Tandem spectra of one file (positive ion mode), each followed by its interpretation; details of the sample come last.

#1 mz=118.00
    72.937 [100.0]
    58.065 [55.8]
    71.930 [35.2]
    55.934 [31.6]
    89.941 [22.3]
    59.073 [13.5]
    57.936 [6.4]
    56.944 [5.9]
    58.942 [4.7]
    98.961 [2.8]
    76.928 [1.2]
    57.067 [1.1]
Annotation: Reads as inorganic or metal-containing ion. tR 0.0 min.

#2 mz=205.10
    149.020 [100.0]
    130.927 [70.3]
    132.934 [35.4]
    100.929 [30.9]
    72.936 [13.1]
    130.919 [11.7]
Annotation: Reads as inorganic or metal-containing ion. This scan alone may not settle the call. tR 0.0 min.

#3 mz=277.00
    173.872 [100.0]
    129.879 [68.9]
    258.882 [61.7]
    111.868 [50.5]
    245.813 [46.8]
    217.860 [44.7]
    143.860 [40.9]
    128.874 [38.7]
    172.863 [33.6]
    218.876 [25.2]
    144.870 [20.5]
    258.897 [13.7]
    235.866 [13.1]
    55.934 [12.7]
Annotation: Reads as inorganic or metal-containing ion. tR 0.0 min.

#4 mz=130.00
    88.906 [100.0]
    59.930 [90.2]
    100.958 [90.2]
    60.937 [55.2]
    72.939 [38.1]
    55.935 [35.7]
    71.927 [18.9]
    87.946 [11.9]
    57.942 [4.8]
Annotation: Reads as inorganic or metal-containing ion. tR 0.0 min.

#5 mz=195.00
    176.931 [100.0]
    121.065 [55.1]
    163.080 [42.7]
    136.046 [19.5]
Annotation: Reads as inorganic or metal-containing ion. This scan alone may not settle the call. tR 0.0 min.

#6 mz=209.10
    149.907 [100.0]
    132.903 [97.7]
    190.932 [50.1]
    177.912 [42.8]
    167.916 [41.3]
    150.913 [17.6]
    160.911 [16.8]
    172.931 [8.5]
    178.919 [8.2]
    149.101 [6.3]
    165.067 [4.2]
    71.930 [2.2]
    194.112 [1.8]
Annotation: Reads as inorganic or metal-containing ion. tR 0.0 min.

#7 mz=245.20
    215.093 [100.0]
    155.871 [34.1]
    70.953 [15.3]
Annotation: Reads as inorganic or metal-containing ion. This scan alone may not settle the call. tR 0.0 min.

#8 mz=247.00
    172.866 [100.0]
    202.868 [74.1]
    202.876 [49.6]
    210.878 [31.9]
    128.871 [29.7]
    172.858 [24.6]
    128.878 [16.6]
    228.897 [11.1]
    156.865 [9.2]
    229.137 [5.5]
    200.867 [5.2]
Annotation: Reads as inorganic or metal-containing ion. tR 0.0 min.

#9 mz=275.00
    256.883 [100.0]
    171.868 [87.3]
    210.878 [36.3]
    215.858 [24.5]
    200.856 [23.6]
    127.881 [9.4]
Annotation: Reads as inorganic or metal-containing ion. tR 0.0 min.

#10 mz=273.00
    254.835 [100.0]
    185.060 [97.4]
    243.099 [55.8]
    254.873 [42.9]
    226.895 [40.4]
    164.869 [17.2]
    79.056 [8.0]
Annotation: Reads as inorganic or metal-containing ion. This scan alone may not settle the call. tR 0.0 min.

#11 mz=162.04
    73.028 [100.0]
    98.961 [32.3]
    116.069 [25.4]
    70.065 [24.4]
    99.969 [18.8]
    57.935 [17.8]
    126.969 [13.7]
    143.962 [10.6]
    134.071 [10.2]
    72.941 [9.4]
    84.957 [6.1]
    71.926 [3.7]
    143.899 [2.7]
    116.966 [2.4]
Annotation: Fragments with one fitting formula: 73.028 C3H5O2+. No formula scored well. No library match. tR 0.0 min.

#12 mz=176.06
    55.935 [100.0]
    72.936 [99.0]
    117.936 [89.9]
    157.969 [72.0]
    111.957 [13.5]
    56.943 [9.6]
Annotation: Reads as inorganic or metal-containing ion. tR 0.0 min.

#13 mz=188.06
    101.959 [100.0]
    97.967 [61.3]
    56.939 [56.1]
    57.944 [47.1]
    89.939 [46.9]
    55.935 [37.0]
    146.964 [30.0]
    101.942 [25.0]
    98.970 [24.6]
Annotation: Reads as inorganic or metal-containing ion. This scan alone may not settle the call. tR 0.1 min.

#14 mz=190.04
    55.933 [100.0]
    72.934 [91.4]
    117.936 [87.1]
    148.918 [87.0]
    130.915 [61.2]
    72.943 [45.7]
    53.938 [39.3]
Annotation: Reads as inorganic or metal-containing ion. This scan alone may not settle the call. tR 0.1 min.

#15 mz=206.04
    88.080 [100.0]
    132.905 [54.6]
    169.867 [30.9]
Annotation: Reads as inorganic or metal-containing ion. This scan alone may not settle the call. tR 0.1 min.

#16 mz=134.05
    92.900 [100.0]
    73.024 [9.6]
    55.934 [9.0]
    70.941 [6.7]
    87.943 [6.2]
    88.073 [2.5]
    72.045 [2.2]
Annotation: Reads as inorganic or metal-containing ion. tR 0.1 min.

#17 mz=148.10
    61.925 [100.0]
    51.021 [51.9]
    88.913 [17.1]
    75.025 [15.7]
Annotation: Reads as inorganic or metal-containing ion. This scan alone may not settle the call. tR 0.1 min.

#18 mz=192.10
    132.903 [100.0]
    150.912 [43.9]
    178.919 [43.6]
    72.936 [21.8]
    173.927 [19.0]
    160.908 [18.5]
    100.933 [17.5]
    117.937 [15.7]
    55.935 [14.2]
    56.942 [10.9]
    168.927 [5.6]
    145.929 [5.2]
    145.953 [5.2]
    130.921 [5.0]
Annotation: Reads as inorganic or metal-containing ion. tR 0.1 min.

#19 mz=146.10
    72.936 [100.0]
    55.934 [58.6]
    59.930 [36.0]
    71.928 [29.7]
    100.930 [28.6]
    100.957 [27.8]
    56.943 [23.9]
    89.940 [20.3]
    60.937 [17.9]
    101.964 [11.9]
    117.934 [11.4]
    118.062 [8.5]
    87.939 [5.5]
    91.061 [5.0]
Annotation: Reads as inorganic or metal-containing ion. tR 0.1 min.

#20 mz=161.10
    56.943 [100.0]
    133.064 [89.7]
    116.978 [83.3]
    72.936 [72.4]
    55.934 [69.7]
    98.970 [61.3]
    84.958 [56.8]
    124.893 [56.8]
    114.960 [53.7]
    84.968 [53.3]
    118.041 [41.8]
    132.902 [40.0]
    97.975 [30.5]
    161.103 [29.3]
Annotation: Reads as inorganic or metal-containing ion. tR 0.1 min.

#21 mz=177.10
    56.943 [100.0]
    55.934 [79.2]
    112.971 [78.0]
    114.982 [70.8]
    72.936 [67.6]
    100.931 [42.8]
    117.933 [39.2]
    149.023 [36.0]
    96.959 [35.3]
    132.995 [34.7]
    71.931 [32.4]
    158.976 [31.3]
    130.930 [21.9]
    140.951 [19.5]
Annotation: Reads as inorganic or metal-containing ion. tR 0.1 min.

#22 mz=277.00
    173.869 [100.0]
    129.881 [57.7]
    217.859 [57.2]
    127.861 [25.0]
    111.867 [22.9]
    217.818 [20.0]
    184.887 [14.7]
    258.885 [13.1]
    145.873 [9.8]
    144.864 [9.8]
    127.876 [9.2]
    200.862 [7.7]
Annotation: Reads as inorganic or metal-containing ion. tR 0.1 min.

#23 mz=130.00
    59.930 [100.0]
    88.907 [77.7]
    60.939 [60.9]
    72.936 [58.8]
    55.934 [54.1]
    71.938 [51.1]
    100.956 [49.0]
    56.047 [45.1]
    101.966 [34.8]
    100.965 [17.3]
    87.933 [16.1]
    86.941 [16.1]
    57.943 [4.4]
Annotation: Reads as inorganic or metal-containing ion. tR 0.1 min.

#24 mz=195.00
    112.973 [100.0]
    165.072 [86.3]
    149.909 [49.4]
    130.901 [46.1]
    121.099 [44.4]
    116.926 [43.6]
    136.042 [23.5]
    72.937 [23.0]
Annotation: Reads as inorganic or metal-containing ion. This scan alone may not settle the call. tR 0.1 min.

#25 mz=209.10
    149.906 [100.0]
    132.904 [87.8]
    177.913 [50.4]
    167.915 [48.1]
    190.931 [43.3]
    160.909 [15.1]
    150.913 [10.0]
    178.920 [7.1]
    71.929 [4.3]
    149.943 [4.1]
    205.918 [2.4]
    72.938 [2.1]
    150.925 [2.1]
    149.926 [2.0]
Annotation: Reads as inorganic or metal-containing ion. tR 0.1 min.

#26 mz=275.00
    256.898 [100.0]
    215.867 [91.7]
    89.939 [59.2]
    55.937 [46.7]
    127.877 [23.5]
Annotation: Reads as inorganic or metal-containing ion. This scan alone may not settle the call. tR 0.1 min.

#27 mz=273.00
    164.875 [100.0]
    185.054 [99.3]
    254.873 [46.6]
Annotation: Reads as inorganic or metal-containing ion. This scan alone may not settle the call. tR 0.1 min.

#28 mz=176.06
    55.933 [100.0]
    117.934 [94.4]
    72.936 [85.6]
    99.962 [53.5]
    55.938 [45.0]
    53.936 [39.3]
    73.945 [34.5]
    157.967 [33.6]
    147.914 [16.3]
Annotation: Reads as inorganic or metal-containing ion. This scan alone may not settle the call. tR 0.1 min.

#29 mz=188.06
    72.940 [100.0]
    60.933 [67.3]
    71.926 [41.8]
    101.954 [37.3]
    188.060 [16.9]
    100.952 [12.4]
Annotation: Reads as inorganic or metal-containing ion. This scan alone may not settle the call. tR 0.1 min.

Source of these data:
Organism or sample type: Mus musculus
Mass spectrometer: ABI Sciex 5600 TripleTOF
Study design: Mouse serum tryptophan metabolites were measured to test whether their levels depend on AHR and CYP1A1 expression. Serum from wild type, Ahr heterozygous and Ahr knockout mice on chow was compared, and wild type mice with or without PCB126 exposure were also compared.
Treatment: none (chow diet)
Material: serum
Genotype: Ahr heterozygous (Ahr+/-)
Sample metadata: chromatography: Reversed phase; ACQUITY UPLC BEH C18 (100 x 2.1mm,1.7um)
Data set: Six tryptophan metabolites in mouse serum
